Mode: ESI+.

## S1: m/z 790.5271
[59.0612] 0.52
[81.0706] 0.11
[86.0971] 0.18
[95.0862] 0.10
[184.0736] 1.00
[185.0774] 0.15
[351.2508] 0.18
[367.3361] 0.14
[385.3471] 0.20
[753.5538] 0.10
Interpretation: Peaks explained: 385.3471 C27H45O+, 367.3361 C27H43+, 86.0971 C5H12N+, 81.0706 C6H9+. Ion formula probably C41H77NO11P+. Retention 14.8 min.
Ranked candidates for C41H77NO11P [M+H]+: CCCCCCCCCCCCCCC(=O)OCC(COP(=O)(O)OCC[N+](C)(C)C)OC(=O)CC=CCC1C(O)CC(O)C1C=CC(O)CCCCC: 0.10; CCCCCCCCCCCCCCC(=O)OC(COC(=O)CC=CCC1C(O)CC(O)C1C=CC(O)CCCCC)COP(=O)(O)OCC[N+](C)(C)C: 0.08; CCCCCCCCCCCCCCCC(=O)OCC(COP(=O)(O)OCC[N+](C)(C)C)OC(=O)CCCCCCCC(C=CC=O)OC1CCCCO1: 0.05; other: 0.77

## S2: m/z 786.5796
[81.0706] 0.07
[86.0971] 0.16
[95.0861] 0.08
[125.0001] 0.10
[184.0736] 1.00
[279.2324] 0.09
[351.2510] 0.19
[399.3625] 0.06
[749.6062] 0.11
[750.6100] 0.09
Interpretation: Small ions: 95.0861 C7H11+, 86.0971 C5H12N+, 81.0706 C6H9+. Retention 14.8 min.

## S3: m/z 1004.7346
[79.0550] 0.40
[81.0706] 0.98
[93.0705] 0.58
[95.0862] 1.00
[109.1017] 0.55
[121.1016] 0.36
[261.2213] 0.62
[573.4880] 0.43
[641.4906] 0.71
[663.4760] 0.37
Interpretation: Small ions: 95.0862 C7H11+, 93.0705 C7H9+, 81.0706 C6H9+. Retention 14.7 min.

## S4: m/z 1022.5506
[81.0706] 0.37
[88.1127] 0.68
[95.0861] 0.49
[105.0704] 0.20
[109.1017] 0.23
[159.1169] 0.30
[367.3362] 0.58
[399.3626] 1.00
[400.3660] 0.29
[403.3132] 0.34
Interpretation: Small ions: 95.0861 C7H11+, 88.1127 C5H14N+, 81.0706 C6H9+. Retention 14.8 min.

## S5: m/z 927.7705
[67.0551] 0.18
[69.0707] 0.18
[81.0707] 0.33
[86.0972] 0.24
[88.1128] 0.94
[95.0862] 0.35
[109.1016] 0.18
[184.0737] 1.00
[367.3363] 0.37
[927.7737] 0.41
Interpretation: Small ions: 95.0862 C7H11+, 88.1128 C5H14N+, 81.0707 C6H9+. Retention 14.8 min.

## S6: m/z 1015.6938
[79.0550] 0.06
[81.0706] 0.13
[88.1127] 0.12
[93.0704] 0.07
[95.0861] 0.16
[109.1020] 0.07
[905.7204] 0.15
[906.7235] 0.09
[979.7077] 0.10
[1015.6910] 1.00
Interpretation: Small ions: 95.0861 C7H11+, 88.1127 C5H14N+, 81.0706 C6H9+. Retention 14.8 min.

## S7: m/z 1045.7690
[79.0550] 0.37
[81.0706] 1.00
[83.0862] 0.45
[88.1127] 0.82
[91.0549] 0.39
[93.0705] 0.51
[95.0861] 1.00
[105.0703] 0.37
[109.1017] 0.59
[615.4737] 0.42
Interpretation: Small ions: 95.0861 C7H11+, 88.1127 C5H14N+, 81.0706 C6H9+. Retention 14.8 min.

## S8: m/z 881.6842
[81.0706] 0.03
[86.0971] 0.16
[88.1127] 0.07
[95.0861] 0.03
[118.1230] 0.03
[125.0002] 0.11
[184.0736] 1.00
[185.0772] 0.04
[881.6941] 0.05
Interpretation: Small ions: 88.1127 C5H14N+, 86.0971 C5H12N+. Retention 14.8 min.

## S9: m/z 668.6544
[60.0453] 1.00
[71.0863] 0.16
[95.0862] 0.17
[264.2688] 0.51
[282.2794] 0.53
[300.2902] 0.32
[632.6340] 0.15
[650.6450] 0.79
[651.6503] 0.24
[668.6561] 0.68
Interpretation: Mass differences fit H2O to 650.6450, 2 H2O to 632.6340. Peaks explained: 650.6450 C42H84NO3+, 282.2794 C18H36NO+, 60.0453 C2H6NO+. Probably Cer 42:0;O3, C42H85NO4, as [M+H]+. Retention 14.8 min.

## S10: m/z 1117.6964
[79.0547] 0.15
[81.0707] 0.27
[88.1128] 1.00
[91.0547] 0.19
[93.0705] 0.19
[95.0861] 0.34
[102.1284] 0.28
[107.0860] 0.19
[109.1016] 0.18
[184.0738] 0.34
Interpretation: Small ions: 102.1284 C6H16N+, 95.0861 C7H11+, 88.1128 C5H14N+. Retention 14.7 min.

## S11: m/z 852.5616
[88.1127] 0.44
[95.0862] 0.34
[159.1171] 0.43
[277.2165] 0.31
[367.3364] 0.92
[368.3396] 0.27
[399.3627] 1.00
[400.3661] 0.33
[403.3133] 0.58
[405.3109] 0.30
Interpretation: Small ions: 159.1171 C12H15+, 95.0862 C7H11+, 88.1127 C5H14N+. Retention 14.8 min.

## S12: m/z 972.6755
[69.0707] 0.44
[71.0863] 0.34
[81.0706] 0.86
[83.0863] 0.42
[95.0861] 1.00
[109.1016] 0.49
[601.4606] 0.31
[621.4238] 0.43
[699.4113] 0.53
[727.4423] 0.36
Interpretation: Small ions: 109.1016 C8H13+, 95.0861 C7H11+, 81.0706 C6H9+. Retention 14.7 min.

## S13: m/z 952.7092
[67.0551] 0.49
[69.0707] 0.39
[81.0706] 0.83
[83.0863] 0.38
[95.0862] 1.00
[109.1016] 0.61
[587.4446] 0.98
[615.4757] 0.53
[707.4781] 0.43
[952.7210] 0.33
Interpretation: Small ions: 109.1016 C8H13+, 95.0862 C7H11+, 81.0706 C6H9+. Retention 14.8 min.

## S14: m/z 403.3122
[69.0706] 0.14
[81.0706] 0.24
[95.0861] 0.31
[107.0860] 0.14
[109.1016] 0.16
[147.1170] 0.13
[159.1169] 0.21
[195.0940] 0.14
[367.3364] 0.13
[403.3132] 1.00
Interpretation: Mass differences fit HCl to 367.3364. Small ions: 109.1016 C8H13+, 95.0861 C7H11+, 81.0706 C6H9+. Tentative formulas, best first: C28H39N2+ (score 0.10, explains 90%). Retention 14.8 min.

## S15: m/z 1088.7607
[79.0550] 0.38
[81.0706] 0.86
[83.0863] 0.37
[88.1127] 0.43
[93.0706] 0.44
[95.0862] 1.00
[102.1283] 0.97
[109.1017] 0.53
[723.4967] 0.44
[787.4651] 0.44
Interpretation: Small ions: 102.1283 C6H16N+, 95.0862 C7H11+, 81.0706 C6H9+. Retention 14.8 min.

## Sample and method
Source: Homo sapiens
Mass spectrometer: Q-Exactive
Preparation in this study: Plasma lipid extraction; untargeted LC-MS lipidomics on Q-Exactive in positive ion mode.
Clinical group: normal control
Method: positive mode LC-MS, Q-Exactive
Material: plasma
Study: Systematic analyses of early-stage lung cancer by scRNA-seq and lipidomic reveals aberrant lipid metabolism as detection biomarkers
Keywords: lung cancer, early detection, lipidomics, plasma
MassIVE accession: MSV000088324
